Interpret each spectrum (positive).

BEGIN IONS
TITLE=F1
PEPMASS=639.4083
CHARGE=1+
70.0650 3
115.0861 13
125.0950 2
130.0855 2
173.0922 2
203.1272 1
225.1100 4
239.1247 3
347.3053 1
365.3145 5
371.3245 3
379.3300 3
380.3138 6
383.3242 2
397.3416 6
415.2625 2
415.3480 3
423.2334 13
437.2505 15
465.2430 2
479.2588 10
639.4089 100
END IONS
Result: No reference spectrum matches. Ranked ion formulas (unconfirmed): C31H55N6O8+ (score 0.13, explains 93%). Small ions: 130.0855 C6H12NO2+, 125.0950 C8H13O+, 115.0861 C5H11N2O+, 70.0650 C4H8N+. Often a marker: 70.0650 (proline immonium); isomers are possible. It comes off at 9.9 min.

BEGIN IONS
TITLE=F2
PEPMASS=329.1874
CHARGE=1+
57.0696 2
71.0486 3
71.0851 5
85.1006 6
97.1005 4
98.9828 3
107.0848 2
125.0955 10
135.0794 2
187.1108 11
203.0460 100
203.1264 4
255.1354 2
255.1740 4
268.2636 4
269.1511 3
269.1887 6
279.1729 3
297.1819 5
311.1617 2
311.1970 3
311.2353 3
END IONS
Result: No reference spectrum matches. Ranked ion formulas (unconfirmed): C17H30O4P+ (score 0.20, explains 52%). Small ions: 125.0955 C8H13O+, 85.1006 C6H13+, 71.0851 C5H11+. It comes off at 10.0 min.

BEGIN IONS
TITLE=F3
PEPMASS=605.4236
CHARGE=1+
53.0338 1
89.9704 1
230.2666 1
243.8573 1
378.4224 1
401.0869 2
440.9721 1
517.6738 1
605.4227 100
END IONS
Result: The ion is C30H62NaO10+. This ion alone may not settle the call. It comes off at 10.0 min.

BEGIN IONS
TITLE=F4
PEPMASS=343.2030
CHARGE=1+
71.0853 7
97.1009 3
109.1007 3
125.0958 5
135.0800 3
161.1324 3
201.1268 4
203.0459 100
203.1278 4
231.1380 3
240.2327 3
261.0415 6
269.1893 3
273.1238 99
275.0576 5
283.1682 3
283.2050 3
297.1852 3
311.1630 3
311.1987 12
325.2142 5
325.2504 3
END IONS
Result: C18H32O4P+; most likely C18H31O4P as [M+H]+. No structure assigned. Likely class: Organic phosphoric acids and derivatives. It comes off at 10.1 min.
Structure candidates for C18H31O4P [M+H]+, most likely first: 0.20 CCC(C)(C)c1ccc(OP(=O)(OC)OC)c(C(C)(C)CC)c1 (in silico); 0.80 not listed
Assigned peaks: 273.1238 C13H22O4P+ (loss of C5H10); 203.0459 C8H12O4P+; 125.0958 C8H13O+; 71.0853 C5H11+

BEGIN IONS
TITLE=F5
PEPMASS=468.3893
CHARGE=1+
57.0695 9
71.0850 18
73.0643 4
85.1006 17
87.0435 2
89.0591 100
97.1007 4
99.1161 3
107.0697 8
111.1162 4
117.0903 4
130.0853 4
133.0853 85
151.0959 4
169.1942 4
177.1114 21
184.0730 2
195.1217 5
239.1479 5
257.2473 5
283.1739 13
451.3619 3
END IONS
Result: Tentatively Hexaethylene glycol monododecyl ether, CCCCCCCCCCCCOCCOCCOCCOCCOCCOCCO or a related isomer (C24H50O7, [M+NH4]+). Likely class: Organooxygen compounds. It comes off at 10.1 min.
Structure candidates for C24H50O7 [M+NH4]+, most likely first: 0.56 Hexaethylene glycol monododecyl ether, CCCCCCCCCCCCOCCOCCOCCOCCOCCOCCO; 0.44 not listed
Assigned peaks: 283.1739 C12H27O7+; 239.1479 C10H23O6+; 195.1217 C8H19O5+; 117.0903 C6H13O2+; 107.0697 C4H11O3+; 85.1006 C6H13+; 73.0643 C4H9O+; 71.0850 C5H11+; 57.0695 C4H9+

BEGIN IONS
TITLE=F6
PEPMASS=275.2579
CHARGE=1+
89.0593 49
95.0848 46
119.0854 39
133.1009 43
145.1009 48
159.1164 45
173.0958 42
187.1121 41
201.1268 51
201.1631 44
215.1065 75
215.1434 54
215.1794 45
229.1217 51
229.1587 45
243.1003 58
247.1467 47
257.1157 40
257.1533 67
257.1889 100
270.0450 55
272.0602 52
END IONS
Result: The ion is C16H35O3+. A better scan would help confirm this. It comes off at 10.2 min.

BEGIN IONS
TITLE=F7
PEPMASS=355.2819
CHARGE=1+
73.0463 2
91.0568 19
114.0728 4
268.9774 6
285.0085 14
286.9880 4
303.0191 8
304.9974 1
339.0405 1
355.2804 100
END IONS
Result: The ion is C19H40NaO4+. This ion alone may not settle the call. It comes off at 10.2 min.

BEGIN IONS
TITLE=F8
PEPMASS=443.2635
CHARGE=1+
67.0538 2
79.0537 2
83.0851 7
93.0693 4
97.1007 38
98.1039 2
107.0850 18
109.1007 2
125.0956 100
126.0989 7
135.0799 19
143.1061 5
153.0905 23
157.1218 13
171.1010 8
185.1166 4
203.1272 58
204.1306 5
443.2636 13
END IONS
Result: C23H39O8+; most likely C23H38O8 as [M+H]+. No structure assigned. It comes off at 10.3 min.
Assigned peaks: 443.2636 precursor; 203.1272 C10H19O4+; 185.1166 C10H17O3+; 171.1010 C9H15O3+; 157.1218 C9H17O2+; 153.0905 C9H13O2+; 143.1061 C8H15O2+; 135.0799 C9H11O+; 125.0956 C8H13O+; 107.0850 C8H11+; 97.1007 C7H13+; 83.0851 C6H11+

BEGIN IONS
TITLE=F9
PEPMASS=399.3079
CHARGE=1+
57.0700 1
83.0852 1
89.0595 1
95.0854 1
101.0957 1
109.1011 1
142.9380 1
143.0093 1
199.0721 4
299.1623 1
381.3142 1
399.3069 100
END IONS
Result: The ion is C21H44NaO5+. This ion alone may not settle the call. It comes off at 10.3 min.

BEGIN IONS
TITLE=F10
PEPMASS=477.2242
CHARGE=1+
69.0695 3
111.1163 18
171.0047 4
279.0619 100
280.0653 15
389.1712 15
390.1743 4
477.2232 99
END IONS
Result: Tentatively CC(C)C(=O)OCC(C)(C)C(OC(=O)c1ccccc1C(=O)OCc1ccccc1)C(C)C or a related isomer (C27H34O6, [M+Na]+). Likely class: Benzene and substituted derivatives. It comes off at 10.4 min.
Structure candidates for C27H34O6 [M+Na]+, most likely first: 0.56 CC(C)C(=O)OCC(C)(C)C(OC(=O)c1ccccc1C(=O)OCc1ccccc1)C(C)C; 0.08 CCCC(=O)OCC(C)(C)C(OC(=O)c1ccccc1C(=O)OCc1ccccc1)C(C)C; 0.03 CC(C)C(=O)OC(C(C)C)C(C)(C)COC(=O)c1ccccc1C(=O)OCc1ccccc1 (in silico); 0.33 not listed
Assigned peaks: 477.2232 precursor; 389.1712 C23H26NaO4+ (loss of C4H8O2); 279.0619 C15H12NaO4+; 111.1163 C8H15+

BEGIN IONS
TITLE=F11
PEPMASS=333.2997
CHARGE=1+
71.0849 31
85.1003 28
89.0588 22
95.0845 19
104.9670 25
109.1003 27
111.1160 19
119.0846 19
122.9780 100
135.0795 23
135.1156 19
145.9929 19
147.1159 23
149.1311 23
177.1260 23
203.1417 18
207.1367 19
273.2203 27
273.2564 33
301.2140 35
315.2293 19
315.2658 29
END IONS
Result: Tentative composition C19H41O4+. A better scan would help confirm this. It comes off at 10.5 min.

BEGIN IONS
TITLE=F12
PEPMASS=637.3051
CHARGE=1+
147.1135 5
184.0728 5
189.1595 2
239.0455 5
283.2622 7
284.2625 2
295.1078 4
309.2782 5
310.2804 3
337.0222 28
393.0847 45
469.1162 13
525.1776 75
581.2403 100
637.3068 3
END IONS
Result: Tentatively CC(C)(C)c1ccc(OP2(=O)OCC3(CO2)COP(=O)(Oc2ccc(C(C)(C)C)cc2C(C)(C)C)OC3)c(C(C)(C)C)c1 (C33H50O8P2, [M+H]+). A better scan would help confirm this. It comes off at 10.5 min.
Structure candidates for C33H50O8P2 [M+H]+, most likely first: 0.60 CC(C)(C)c1ccc(OP2(=O)OCC3(CO2)COP(=O)(Oc2ccc(C(C)(C)C)cc2C(C)(C)C)OC3)c(C(C)(C)C)c1; 0.40 not listed
Assigned peaks: 637.3068 precursor; 581.2403 C29H43O8P2+ (loss of C4H8); 525.1776 C25H35O8P2+; 469.1162 C21H27O8P2+; 393.0847 C15H23O8P2+; 337.0222 C11H15O8P2+; 309.2782 C20H37O2+; 295.1078 C15H20O4P+; 283.2622 C18H35O2+; 239.0455 C11H12O4P+

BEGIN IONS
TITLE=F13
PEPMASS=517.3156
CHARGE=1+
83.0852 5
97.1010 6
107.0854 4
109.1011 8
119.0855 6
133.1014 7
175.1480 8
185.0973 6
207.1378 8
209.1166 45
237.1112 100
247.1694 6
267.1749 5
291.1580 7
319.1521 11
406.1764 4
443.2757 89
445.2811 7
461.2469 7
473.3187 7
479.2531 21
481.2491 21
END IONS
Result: Tentative composition C30H45O7+. It comes off at 10.5 min.
Assigned peaks: 443.2757 C27H39O5+ (loss of C3H6O2); 319.1521 C18H23O5+; 291.1580 C17H23O4+; 237.1112 C13H17O4+; 209.1166 C12H17O3+; 207.1378 C13H19O2+; 175.1480 C13H19+; 133.1014 C10H13+; 119.0855 C9H11+; 109.1011 C8H13+; 107.0854 C8H11+; 97.1010 C7H13+; 83.0852 C6H11+

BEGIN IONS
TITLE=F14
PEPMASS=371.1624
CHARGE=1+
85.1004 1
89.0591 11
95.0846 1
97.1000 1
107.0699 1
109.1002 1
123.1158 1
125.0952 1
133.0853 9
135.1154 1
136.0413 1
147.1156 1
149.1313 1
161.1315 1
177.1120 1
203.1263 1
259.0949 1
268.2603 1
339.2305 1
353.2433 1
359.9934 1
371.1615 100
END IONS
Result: Likely siloxane background ion. A better scan would help confirm this. It comes off at 10.5 min.

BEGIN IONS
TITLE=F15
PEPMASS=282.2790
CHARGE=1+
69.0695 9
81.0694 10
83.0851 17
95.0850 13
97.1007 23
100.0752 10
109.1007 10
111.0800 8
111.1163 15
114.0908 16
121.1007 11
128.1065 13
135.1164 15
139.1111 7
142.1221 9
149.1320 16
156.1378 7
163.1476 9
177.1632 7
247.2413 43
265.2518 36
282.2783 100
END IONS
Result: A weak lead: FA 18:1 amide, C18H35NO, [M+H]+. It comes off at 10.5 min.
Assigned peaks: 282.2783 precursor; 265.2518 C18H33O+ (loss of NH3); 247.2413 C18H31+ (loss of H2O + NH3); 156.1378 C9H18NO+; 149.1320 C11H17+; 142.1221 C8H16NO+; 139.1111 C9H15O+; 135.1164 C10H15+; 128.1065 C7H14NO+; 121.1007 C9H13+; 114.0908 C6H12NO+; 111.1163 C8H15+; 111.0800 C7H11O+; 109.1007 C8H13+; 100.0752 C5H10NO+; 97.1007 C7H13+; 95.0850 C7H11+; 83.0851 C6H11+; 81.0694 C6H9+; 69.0695 C5H9+

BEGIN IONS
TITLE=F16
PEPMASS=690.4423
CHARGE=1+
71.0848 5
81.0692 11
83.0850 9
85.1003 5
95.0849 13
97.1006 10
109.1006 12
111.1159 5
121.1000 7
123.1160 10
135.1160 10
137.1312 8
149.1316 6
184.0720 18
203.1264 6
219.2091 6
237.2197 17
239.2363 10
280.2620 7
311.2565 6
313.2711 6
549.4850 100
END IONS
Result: The ion is C35H64NO12+. A better scan would help confirm this. Much of the strong signal is not assigned to this ion. It comes off at 10.6 min.

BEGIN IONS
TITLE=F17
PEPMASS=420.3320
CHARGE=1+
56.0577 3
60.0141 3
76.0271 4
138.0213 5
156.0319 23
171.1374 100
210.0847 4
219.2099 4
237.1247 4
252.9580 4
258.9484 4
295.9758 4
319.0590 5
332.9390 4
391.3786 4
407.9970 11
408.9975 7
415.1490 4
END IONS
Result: The ion is C22H46NO6+. A better scan would help confirm this. It comes off at 10.6 min.
Assigned peaks: 219.2099 C16H27+; 171.1374 C10H19O2+

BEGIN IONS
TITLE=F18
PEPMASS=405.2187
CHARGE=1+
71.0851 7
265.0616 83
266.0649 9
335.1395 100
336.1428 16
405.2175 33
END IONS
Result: C23H34O4P+; most likely C23H33O4P as [M+H]+. No structure assigned. Likely class: Organic phosphoric acids and derivatives. It comes off at 10.6 min.
Structure candidates for C23H33O4P [M+H]+, most likely first: 0.17 CCC(C)(C)c1ccc(OP(=O)(OC)Oc2ccc(C(C)(C)CC)cc2)cc1 (in silico); 0.83 not listed
Assigned peaks: 405.2175 precursor; 335.1395 C18H24O4P+ (loss of C5H10); 265.0616 C13H14O4P+; 71.0851 C5H11+

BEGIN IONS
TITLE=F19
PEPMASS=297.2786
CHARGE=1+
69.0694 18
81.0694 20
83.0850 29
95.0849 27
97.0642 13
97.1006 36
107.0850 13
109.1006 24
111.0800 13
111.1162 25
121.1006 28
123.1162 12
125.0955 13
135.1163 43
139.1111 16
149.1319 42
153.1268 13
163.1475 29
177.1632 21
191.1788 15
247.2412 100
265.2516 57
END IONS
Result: C19H37O2+; most likely C19H36O2 as [M+H]+. No structure assigned. Likely class: Fatty Acyls. It comes off at 10.6 min.
Assigned peaks: 265.2516 C18H33O+ (loss of CH4O); 247.2412 C18H31+ (loss of CH6O2); 163.1475 C12H19+; 153.1268 C10H17O+; 149.1319 C11H17+; 139.1111 C9H15O+; 135.1163 C10H15+; 125.0955 C8H13O+; 123.1162 C9H15+; 121.1006 C9H13+; 111.1162 C8H15+; 111.0800 C7H11O+; 109.1006 C8H13+; 107.0850 C8H11+; 97.1006 C7H13+; 97.0642 C6H9O+; 95.0849 C7H11+; 83.0850 C6H11+; 81.0694 C6H9+; 69.0694 C5H9+

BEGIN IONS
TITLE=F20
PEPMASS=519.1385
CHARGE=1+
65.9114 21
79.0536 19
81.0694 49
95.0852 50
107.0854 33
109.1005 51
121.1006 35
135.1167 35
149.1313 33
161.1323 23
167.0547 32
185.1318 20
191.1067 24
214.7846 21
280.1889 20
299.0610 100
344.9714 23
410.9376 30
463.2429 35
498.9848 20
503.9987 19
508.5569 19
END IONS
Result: Likely siloxane background ion. A better scan would help confirm this. It comes off at 10.6 min.

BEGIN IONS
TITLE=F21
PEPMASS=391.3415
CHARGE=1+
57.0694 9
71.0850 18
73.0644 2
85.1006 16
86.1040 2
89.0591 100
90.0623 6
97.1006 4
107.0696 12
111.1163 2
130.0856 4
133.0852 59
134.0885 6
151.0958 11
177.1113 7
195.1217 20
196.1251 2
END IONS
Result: Tentatively 2-[2-[2-(2-tetradecoxyethoxy)ethoxy]ethoxy]ethanol, CCCCCCCCCCCCCCOCCOCCOCCOCCO or a related isomer (C22H46O5, [M+H]+). Likely class: Organooxygen compounds. It comes off at 10.7 min.
Structure candidates for C22H46O5 [M+H]+, most likely first: 0.64 2-[2-[2-(2-tetradecoxyethoxy)ethoxy]ethoxy]ethanol, CCCCCCCCCCCCCCOCCOCCOCCOCCO; 0.36 not listed
Assigned peaks: 195.1217 C8H19O5+; 151.0958 C6H15O4+; 107.0696 C4H11O3+; 85.1006 C6H13+; 71.0850 C5H11+; 57.0694 C4H9+

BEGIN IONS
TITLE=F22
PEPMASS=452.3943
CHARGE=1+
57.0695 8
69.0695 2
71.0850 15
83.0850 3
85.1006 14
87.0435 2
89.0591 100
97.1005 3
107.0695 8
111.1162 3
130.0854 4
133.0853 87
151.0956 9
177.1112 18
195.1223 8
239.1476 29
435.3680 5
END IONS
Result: Likely CCCCCCCCCCCCCCOCCOCCOCCOCCOCCO or a close isomer (C24H50O6, [M+NH4]+). Likely class: Organooxygen compounds. It comes off at 10.7 min.
Structure candidates for C24H50O6 [M+NH4]+, most likely first: 0.73 CCCCCCCCCCCCCCOCCOCCOCCOCCOCCO; 0.27 not listed
Assigned peaks: 239.1476 C10H23O6+; 195.1223 C8H19O5+; 151.0956 C6H15O4+; 107.0695 C4H11O3+; 85.1006 C6H13+; 71.0850 C5H11+; 57.0695 C4H9+

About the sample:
Source given for the study: environmental samples
MS platform: LTQ Orbitrap Elite
Sample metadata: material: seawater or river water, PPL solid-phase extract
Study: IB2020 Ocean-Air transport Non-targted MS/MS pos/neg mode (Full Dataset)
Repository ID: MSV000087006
